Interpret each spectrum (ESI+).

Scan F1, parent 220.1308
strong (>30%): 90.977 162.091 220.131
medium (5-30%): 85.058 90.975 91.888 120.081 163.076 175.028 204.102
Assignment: Likely inorganic or metal-containing ion. A better scan would help confirm this. (p = 0.78). Retention 196 s.

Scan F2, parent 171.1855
strong (>30%): 100.112 [C6H14N+ loss of C4H9N] 109.101 142.146
medium (5-30%): 67.055 [C5H7+] 72.081 [C4H10N+ loss of C6H13N] 113.108 [C6H13N2+ loss of C4H10] 130.966 148.977 155.106 171.185 [precursor]
Assignment: Ion C10H23N2+, likely [M+H]+ of C10H22N2; structure open. (p = 0.84). Retention 200 s.

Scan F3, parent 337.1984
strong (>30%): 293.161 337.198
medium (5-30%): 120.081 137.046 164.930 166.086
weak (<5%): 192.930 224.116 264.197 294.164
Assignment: By mass alone: 137.046 C5H5N4O+, 120.081 C8H10N+. No formula scored well. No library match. Retention 189 s.

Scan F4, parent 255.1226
strong (>30%): 149.060 [C9H9O2+ (*CCOC(=O)c1ccccc1)]
medium (5-30%): 105.034 [C7H5O+ benzoyl] 150.063 169.086 [C9H13O3+ loss of C4H6O2] 224.038
weak (<5%): 141.091
Assignment: [M+H]+ of C13H18O5, probably 2-[2-(2-hydroxyethoxy)ethoxy]ethyl benzoate, O=C(OCCOCCOCCO)c1ccccc1. (p = 0.78). Retention 199 s.
Ranked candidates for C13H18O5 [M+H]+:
2-[2-(2-hydroxyethoxy)ethoxy]ethyl benzoate, O=C(OCCOCCOCCO)c1ccccc1 78%
other 22%

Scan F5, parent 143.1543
strong (>30%): 79.018 84.960 100.112 [C6H14N+ loss of C2H5N] 114.115
medium (5-30%): 70.013 72.081 [C4H10N+ loss of C4H9N] 88.024 120.024 121.966 143.154 [precursor]
Assignment: Ion C8H19N2+, likely [M+H]+ of C8H18N2; structure open. (p = 0.81). Retention 181 s.

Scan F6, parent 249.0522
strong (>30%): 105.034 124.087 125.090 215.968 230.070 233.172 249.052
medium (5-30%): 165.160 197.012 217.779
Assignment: Ion formula C11H14KO4+; adduct and structure open. Another ion of the same compound would help confirm this. Some main peaks are unassigned, so the spectrum may be mixed. Retention 191 s.

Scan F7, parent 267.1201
strong (>30%): 267.120 [precursor]
medium (5-30%): 69.034 [C4H5O+] 91.887 95.086 [C7H11+] 99.044 [C5H7O2+] 109.065 [C7H9O+] 149.096 [C10H13O+] 181.122 [C11H17O2+ loss of CH3NaO3] 231.138 245.047
Assignment: Ion C12H20NaO5+, likely [M+Na]+ of C12H20O5; structure open. A better scan would help confirm this. (p = 0.77). Retention 186 s.

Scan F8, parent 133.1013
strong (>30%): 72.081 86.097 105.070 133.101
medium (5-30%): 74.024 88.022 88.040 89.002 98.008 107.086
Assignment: Losses from the precursor: C2H4 to 105.070. By mass alone: 107.086 C8H11+, 105.070 C8H9+. No formula scored well. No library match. Retention 174 s.

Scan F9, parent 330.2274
strong (>30%): 169.122 [C10H17O2+] 209.117 251.164 [C15H23O3+ loss of C2H9NO2] 267.159 [C15H23O4+ loss of C2H9NO]
medium (5-30%): 93.070 [C7H9+] 125.096 [C8H13O+] 151.075 [C9H11O2+] 233.154 [C15H21O2+ loss of C2H11NO3] 249.148 [C15H21O3+ loss of C2H11NO2] 330.227 [precursor]
Assignment: Ion C17H32NO5+, likely [M+NH4]+ of C17H28O5; structure open. (p = 0.84). Retention 178 s.
Ranked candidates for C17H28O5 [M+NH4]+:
Arteether, CCOC1OC2OC3(C)CCC4C(C)CCC(C1C)C24OO3 22%
other 78%

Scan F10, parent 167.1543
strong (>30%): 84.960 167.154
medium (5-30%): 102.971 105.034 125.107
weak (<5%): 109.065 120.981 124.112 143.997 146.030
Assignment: Ion formula probably C10H19N2+. This spectrum alone may not be enough to confirm it. Some main peaks are unassigned, so the spectrum may be mixed. Retention 178 s.

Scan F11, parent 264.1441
strong (>30%): 97.102 [C7H13+] 125.096 [C8H13O+] 126.100 171.101 [C9H15O3+ loss of C2H7NO3] 189.112 [C9H17O4+ loss of C2H5NO2] 227.128 228.131 245.138
medium (5-30%): 55.055 [C4H7+] 98.105
Assignment: Ion C11H22NO6+, likely [M+NH4]+ of C11H18O6; structure open. (p = 0.81). Retention 175 s.

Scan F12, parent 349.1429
strong (>30%): 89.060 [C4H9O2+] 133.086 [C6H13O3+]
medium (5-30%): 73.029 [C3H5O2+] 80.055 87.045 [C4H7O2+] 102.068 162.022 [C5H8NO3S+] 177.112 [C8H17O4+] 179.048 [C5H11N2O3S+] 331.132 [C14H23N2O5S+ loss of H2O]
Assignment: Ion C14H25N2O6S+, likely [M+H]+ of C14H24N2O6S; structure open. A better scan would help confirm this. (p = 0.84). Retention 171 s.

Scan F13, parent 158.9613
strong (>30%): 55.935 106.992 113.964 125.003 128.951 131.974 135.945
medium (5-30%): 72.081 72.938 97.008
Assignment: Likely inorganic or metal-containing ion. (p = 0.80). Retention 179 s.

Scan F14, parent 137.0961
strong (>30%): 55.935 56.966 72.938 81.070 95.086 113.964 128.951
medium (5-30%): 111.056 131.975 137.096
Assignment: Ion C9H13O+, likely [M+H]+ of C9H12O; structure open. Some main peaks are unassigned, so the spectrum may be mixed. Retention 175 s.

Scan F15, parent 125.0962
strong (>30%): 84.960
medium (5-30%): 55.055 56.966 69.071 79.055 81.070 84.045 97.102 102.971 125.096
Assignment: Ion C8H13O+, likely [M+H]+ of C8H12O; structure open. Some main peaks are unassigned, so the spectrum may be mixed. Retention 182 s.

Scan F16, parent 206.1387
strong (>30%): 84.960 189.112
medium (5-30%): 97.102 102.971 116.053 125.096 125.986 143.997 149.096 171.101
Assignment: Ion formula C9H20NO4+; adduct and structure open. Some main peaks are unassigned, so the spectrum may be mixed. Retention 183 s.

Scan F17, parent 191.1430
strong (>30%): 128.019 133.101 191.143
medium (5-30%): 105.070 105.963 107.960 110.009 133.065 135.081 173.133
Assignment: Ion formula C13H19O+; adduct and structure open. Retention 172 s.

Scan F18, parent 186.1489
strong (>30%): 67.055 [C5H7+] 81.070 [C6H9+] 123.117 [C9H15+ loss of CH5NO2] 133.101 [C10H13+ loss of 2 H2O + NH3]
medium (5-30%): 71.050 [C4H7O+] 85.065 [C5H9O+] 109.102 [C8H13+ loss of C2H7NO2] 151.112 [C10H15O+ loss of H2O + NH3] 163.940 169.122 [C10H17O2+ loss of NH3]
Assignment: Ion C10H20NO2+, likely [M+NH4]+ of C10H16O2; structure open. (p = 0.80). Retention 179 s.

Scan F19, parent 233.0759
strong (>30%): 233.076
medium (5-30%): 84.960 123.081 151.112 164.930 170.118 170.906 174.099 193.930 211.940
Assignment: No formula scored well. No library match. Retention 183 s.

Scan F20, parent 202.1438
strong (>30%): 86.061 [C4H8NO+]
medium (5-30%): 71.086 [C5H11+] 87.045 [C4H7O2+] 99.081 [C6H11O+] 104.071 [C4H10NO2+ loss of C6H10O] 121.101 [C9H13+ loss of CH7NO3] 128.144 [C8H18N+ loss of C2H2O3] 132.970 139.112 [C9H15O+ loss of CH5NO2] 184.133 [C10H18NO2+ loss of H2O]
Assignment: [M+H]+ of C10H19NO3; a weak lead is GABA-C6:0, CCCCCC(=O)NCCCC(=O)O or something close to it. This structure is predicted, not taken from a compound database. Likely class: Carboxylic acids and derivatives. (p = 0.62). Retention 176 s.
Ranked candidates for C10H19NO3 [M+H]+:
GABA-C6:0, CCCCCC(=O)NCCCC(=O)O (in silico) 62%
4-(3-methylpentanoylamino)butanoic acid, CCC(C)CC(=O)NCCCC(=O)O 4%
other 34%

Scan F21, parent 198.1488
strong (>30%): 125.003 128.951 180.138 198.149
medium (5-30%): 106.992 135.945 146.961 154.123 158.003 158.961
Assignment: Ion formula probably C11H20NO2+. A better scan would help confirm this. Some main peaks are unassigned, so the spectrum may be mixed. Retention 188 s.

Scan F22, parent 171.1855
strong (>30%): 67.055 [C5H7+] 100.112 [C6H14N+ loss of C4H9N] 109.101 142.146
medium (5-30%): 72.081 [C4H10N+ loss of C6H13N] 113.108 [C6H13N2+ loss of C4H10] 130.967 148.977 155.107 171.185 [precursor]
Assignment: Ion C10H23N2+, likely [M+H]+ of C10H22N2; structure open. (p = 0.84). Retention 177 s.

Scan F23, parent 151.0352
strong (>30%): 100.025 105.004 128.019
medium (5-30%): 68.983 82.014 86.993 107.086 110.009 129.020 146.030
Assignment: Probably not a sample metabolite as such: magnesium adduct ion, MgC5H7N2O2+. (p = 0.79). Retention 182 s.

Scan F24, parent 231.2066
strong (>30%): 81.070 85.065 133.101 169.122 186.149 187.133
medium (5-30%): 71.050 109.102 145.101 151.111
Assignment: Losses from the precursor: C2H7N to 186.149. By mass alone: 85.065 C5H9O+. No formula scored well. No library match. Retention 181 s.

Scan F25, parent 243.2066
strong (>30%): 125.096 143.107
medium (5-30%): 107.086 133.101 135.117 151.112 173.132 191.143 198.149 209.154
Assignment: Losses from the precursor: C2H7N to 198.149. Candidate ion formulas, none certain: C13H27N2O2+, score 0.72. The first would be C13H26N2O2 as [M+H]+. Assuming C13H27N2O2+: peaks explained: 198.149 C11H20NO2+, 151.112 C10H15O+, 143.107 C8H15O2+, 135.117 C10H15+, 133.101 C10H13+, 125.096 C8H13O+, 107.086 C8H11+. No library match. Retention 195 s.

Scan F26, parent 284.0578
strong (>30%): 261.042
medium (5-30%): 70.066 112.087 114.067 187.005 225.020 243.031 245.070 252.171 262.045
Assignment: No formula scored well. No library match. Retention 183 s.

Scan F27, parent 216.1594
strong (>30%): 80.948 109.101 [C8H13+] 137.096 [C9H13O+ loss of C2H9NO2] 154.123 [C9H16NO+ loss of C2H6O2] 155.106 [C9H15O2+ loss of C2H7NO] 172.133 [C9H18NO2+ loss of C2H4O] 173.117 [C9H17O3+ loss of C2H5N] 176.972
medium (5-30%): 95.086 [C7H11+] 119.086 [C9H11+ loss of C2H11NO3]
Assignment: Ion formula probably C11H22NO3+. (p = 0.78). Retention 185 s.

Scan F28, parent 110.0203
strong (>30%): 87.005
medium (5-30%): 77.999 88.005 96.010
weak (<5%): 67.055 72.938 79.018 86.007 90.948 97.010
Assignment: Probably not a sample metabolite as such: magnesium adduct ion, MgC2H4N3O+. A better scan would help confirm this. (p = 0.89). Retention 197 s.

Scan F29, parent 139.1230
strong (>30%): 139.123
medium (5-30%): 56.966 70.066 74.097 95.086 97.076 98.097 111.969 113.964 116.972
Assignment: Ion formula probably C8H15N2+. This spectrum alone may not be enough to confirm it. Retention 186 s.

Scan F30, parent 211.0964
strong (>30%): 105.034 [C7H5O+ benzoyl] 149.060 [C9H9O2+ (*CCOC(=O)c1ccccc1)]
medium (5-30%): 106.037 150.063
Assignment: [M+H]+ of C11H14O4, probably 2-(2-Hydroxyethoxy)ethyl benzoate, O=C(OCCOCCO)c1ccccc1. (p = 0.76). Retention 189 s.
Ranked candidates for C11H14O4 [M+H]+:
2-(2-Hydroxyethoxy)ethyl benzoate, O=C(OCCOCCO)c1ccccc1 76%
other 24%

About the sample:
Organism or sample type: Homo sapiens
MS platform: Q Exactive
Study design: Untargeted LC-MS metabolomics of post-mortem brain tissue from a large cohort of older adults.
Material: brain tissue
Dataset: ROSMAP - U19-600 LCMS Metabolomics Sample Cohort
Tags: brain
Accession: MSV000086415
